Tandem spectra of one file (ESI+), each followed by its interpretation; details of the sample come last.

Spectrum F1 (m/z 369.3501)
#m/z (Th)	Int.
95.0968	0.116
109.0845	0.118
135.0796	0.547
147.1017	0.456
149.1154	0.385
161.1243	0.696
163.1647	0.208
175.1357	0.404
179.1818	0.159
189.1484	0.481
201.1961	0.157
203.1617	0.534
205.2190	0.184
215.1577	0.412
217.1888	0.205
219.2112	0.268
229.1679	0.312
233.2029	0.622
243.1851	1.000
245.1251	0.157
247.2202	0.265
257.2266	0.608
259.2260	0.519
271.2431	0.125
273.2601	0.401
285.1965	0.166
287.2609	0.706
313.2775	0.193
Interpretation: Best ion formula, uncertain: C27H45+. A better scan would help confirm this. Much of the strong signal is not assigned to this ion. Observed at 28.8 min.

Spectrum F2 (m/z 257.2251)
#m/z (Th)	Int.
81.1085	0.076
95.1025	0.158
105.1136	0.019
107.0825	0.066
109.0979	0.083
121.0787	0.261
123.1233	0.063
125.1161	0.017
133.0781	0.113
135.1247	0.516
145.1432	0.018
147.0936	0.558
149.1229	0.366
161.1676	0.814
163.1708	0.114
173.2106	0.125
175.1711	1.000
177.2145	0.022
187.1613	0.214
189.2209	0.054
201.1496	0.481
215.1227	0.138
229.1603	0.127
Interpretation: The ion is C19H29+. A better scan would help confirm this. Much of the strong signal is not assigned to this ion. Observed at 28.4 min.

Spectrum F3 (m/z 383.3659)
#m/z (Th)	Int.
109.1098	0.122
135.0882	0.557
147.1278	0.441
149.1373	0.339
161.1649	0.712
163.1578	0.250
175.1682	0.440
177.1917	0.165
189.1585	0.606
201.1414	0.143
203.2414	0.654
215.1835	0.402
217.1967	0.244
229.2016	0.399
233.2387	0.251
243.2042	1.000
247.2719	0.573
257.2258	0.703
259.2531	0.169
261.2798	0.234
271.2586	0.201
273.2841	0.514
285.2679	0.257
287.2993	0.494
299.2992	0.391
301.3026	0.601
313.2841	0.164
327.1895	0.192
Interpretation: The ion is C28H47+. A better scan would help confirm this. Much of the strong signal is not assigned to this ion. Observed at 28.6 min.

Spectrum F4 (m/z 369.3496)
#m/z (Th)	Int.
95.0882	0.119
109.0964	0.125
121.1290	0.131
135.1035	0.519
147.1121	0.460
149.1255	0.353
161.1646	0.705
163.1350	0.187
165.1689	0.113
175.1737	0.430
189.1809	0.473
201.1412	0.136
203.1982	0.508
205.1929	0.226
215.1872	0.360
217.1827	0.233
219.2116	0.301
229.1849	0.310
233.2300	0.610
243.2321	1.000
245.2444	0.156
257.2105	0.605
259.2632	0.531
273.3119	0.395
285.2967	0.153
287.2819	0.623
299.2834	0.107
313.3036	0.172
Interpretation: Best ion formula, uncertain: C27H45+. A better scan would help confirm this. Much of the strong signal is not assigned to this ion. Observed at 28.4 min.

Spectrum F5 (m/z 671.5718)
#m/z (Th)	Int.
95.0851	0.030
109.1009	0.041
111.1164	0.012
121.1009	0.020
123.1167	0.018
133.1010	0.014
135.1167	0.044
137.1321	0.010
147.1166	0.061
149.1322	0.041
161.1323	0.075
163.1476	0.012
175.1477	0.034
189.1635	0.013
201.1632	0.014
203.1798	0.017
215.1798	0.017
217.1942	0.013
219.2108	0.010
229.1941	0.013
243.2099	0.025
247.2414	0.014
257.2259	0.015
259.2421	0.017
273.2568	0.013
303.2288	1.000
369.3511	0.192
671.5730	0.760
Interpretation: A weak lead: CE 18:2, C45H76O2, [M+Na]+. Observed at 28.7 min.
Peak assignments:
- 671.5730: precursor
- 369.3511: C27H45+
- 303.2288: C18H32NaO2+
- 161.1323: C12H17+
- 149.1322: C11H17+
- 147.1166: C11H15+
- 135.1167: C10H15+
- 109.1009: C8H13+

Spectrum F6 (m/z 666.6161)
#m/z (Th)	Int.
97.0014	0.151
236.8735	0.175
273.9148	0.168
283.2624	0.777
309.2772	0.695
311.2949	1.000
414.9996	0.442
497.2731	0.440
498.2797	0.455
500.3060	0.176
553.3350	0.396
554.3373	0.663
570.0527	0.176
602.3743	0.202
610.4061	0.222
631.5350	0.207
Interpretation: Best ion formula, uncertain: C45H80NO2+. A better scan would help confirm this. Observed at 28.7 min.

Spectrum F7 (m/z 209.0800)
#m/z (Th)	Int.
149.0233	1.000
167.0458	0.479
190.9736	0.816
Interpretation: Likely formula C11H12O4 ([M+H]+, ion C11H13O4+). Much of the strong signal is not assigned to this ion. Observed at 28.8 min.

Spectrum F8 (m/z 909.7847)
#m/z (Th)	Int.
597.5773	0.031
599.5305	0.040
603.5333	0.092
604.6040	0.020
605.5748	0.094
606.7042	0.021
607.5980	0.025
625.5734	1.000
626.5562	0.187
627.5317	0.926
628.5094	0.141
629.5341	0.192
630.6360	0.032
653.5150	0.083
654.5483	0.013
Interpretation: Likely formula C57H106O6 ([M+Na]+, ion C57H106NaO6+). Likely class: Glycerolipids. A better scan would help confirm this. Observed at 28.7 min.
Peak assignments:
- 625.5734: C39H77O5+

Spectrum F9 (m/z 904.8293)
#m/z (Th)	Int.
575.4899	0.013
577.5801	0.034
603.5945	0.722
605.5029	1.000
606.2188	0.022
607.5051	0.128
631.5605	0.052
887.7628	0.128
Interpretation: Best ion formula, uncertain: C57H110NO6+. A better scan would help confirm this. Observed at 28.6 min.

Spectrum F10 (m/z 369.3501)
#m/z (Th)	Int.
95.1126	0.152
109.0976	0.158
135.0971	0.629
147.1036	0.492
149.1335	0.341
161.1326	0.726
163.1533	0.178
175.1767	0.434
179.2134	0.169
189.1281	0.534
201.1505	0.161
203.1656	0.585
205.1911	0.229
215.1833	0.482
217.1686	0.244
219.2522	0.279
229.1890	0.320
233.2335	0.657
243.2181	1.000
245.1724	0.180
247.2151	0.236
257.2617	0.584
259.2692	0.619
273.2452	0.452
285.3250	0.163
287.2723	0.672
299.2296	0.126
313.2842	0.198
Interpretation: The ion is C27H45+. A better scan would help confirm this. Much of the strong signal is not assigned to this ion. Observed at 28.6 min.

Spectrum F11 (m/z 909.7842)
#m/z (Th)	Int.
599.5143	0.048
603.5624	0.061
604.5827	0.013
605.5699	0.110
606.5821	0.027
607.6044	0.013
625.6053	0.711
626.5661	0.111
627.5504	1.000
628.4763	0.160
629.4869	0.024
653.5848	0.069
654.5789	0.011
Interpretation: The ion is C57H106NaO6+. A better scan would help confirm this. Observed at 28.5 min.

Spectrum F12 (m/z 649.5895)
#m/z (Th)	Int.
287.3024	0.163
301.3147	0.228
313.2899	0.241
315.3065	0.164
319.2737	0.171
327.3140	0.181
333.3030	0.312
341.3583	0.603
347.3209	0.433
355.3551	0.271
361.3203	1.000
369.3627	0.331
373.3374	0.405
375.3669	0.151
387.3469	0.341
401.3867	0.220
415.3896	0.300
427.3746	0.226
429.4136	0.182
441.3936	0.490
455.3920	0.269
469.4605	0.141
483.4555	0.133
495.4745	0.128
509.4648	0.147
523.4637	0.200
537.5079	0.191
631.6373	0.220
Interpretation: Best ion formula, uncertain: C45H77O2+. A better scan would help confirm this. Much of the strong signal is not assigned to this ion. Observed at 28.4 min.

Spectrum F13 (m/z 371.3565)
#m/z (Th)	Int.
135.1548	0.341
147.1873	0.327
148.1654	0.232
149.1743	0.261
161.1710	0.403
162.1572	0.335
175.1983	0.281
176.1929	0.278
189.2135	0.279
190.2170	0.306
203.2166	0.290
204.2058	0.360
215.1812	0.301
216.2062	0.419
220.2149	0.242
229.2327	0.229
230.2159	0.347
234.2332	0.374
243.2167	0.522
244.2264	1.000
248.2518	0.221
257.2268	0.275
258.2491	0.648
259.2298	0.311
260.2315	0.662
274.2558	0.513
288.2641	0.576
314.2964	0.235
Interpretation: Best ion formula, uncertain: C27H45+. The selected precursor is its M+2 isotope peak. Observed at 28.8 min.

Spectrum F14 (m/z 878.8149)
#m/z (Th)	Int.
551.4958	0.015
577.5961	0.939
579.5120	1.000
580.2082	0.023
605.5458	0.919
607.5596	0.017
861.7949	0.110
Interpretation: The ion is C55H108NO6+. A better scan would help confirm this. Observed at 28.6 min.

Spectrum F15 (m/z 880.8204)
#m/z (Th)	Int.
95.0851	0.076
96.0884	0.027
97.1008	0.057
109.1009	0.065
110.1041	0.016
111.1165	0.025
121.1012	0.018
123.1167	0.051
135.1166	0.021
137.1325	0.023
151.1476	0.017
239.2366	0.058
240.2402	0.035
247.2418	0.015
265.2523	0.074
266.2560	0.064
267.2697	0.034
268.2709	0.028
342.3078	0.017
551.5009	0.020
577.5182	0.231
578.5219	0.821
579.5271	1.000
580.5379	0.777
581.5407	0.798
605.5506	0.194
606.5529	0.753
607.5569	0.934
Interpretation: The ion is C55H108NO6+. The selected precursor is its M+2 isotope peak. Observed at 28.5 min.

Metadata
Species: Homo sapiens
Acquired on: LTQ Velos ETD
Sample: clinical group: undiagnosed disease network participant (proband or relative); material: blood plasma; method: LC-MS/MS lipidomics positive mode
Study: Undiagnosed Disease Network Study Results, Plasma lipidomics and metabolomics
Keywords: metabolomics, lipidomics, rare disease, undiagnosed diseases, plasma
